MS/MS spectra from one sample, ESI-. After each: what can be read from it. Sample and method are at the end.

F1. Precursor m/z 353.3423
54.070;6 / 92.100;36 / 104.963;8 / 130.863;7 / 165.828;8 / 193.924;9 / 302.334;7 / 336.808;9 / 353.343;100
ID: Tentative composition C23H45O2-. Elutes at 3.3 min. Energy setting: 32.5.

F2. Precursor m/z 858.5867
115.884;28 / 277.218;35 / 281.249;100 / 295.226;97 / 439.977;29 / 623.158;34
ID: Tentative composition C46H85NO11P-. Elutes at 3.0 min. Energy setting: 32.5.

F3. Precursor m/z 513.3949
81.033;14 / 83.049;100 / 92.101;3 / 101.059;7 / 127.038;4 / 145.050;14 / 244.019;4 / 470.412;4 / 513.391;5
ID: Ion C33H53O4-, likely [M-H]- of C33H54O4; structure open. Elutes at 3.2 min. Energy setting: 32.5.

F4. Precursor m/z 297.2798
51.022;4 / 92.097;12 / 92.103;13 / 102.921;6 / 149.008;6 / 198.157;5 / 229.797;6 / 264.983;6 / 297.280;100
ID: Tentative composition C19H37O2-. Elutes at 3.0 min. Energy setting: 32.5.

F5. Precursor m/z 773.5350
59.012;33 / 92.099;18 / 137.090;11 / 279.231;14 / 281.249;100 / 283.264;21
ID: Tentative composition C42H78O10P-. Elutes at 3.2 min. Energy setting: 32.5.

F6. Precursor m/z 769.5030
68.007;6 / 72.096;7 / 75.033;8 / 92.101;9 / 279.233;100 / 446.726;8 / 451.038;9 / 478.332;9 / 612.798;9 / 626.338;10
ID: Ion C42H74O10P-, likely [M-H]- of C42H75O10P; structure open. Likely class: Glycerophospholipids. Elutes at 3.1 min. Energy setting: 32.5.
Peak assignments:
m/z 279.233 C18H31O2-

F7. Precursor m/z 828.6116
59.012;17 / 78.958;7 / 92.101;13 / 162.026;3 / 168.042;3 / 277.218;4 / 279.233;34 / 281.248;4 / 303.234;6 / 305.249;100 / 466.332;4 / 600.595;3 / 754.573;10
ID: The ion is C46H87NO9P-. Elutes at 3.4 min. Energy setting: 32.5.

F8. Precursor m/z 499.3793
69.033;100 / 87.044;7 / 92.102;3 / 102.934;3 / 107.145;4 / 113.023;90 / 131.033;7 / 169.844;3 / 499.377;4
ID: The ion is C32H51O4-. Elutes at 3.1 min. Energy setting: 32.5.

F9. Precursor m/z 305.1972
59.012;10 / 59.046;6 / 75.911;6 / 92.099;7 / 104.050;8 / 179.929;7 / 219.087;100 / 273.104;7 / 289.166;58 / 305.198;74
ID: Candidate ion formulas, none certain: C16H25N4O2- (score 0.19, explains 65%). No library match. Elutes at 3.4 min. Energy setting: 32.5.

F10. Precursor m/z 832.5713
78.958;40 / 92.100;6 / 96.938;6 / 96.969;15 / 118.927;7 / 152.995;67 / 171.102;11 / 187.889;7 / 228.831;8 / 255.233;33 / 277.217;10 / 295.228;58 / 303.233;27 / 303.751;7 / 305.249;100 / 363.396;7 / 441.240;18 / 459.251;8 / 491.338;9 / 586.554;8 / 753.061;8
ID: Tentative composition C44H83NO11P-. The spectrum may be mixed. Elutes at 3.1 min. Energy setting: 32.5.
Peak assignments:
m/z 586.554 C39H72NO2-
m/z 459.251 C23H40O7P-
m/z 441.240 C23H38O6P-
m/z 171.102 C9H15O3-
m/z 152.995 C3H6O5P-
m/z 96.969 H2O4P-

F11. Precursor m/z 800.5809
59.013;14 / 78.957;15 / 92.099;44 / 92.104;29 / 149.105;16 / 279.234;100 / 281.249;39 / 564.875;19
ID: Tentative composition C44H83NO9P-. Elutes at 3.4 min. Energy setting: 32.5.

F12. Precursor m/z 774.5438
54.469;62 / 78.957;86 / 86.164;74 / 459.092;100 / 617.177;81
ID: Tentative composition C45H77NO7P-. Much of the strong signal is not assigned to this ion. Elutes at 3.4 min. Energy setting: 32.5.

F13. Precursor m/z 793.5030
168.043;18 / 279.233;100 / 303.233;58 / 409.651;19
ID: The ion is C44H74O10P-. Elutes at 3.0 min. Energy setting: 32.5.

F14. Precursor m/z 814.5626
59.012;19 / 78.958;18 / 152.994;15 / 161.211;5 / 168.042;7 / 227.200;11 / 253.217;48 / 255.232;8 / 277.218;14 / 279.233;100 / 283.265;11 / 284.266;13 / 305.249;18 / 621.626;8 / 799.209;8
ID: Probably PC 34:3, C42H78NO8P, as [M+CH3COO]-. Elutes at 3.2 min. Energy setting: 32.5.
Peak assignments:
m/z 279.233 C18H31O2-
m/z 255.232 C16H31O2-
m/z 253.217 C16H29O2-
m/z 168.042 C4H11NO4P-

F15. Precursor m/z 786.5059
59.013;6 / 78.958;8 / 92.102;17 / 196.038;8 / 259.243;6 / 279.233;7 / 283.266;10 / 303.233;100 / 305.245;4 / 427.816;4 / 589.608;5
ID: The ion is C43H74NNaO8P-. Another ion of the same compound would help confirm this. Elutes at 3.3 min. Energy setting: 32.5.

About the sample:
Species: Homo sapiens
Mass spectrometer: Thermo Q Exactive Orbitrap
This injection: material: cultured CD34+-derived reticulocytes; extract: MeOH:MeCN:H2O (5:3:2); method: lipidomics, negative mode
Dataset: Complete absence of GLUT1 does not impair human terminal erythroid differentiation
Accession: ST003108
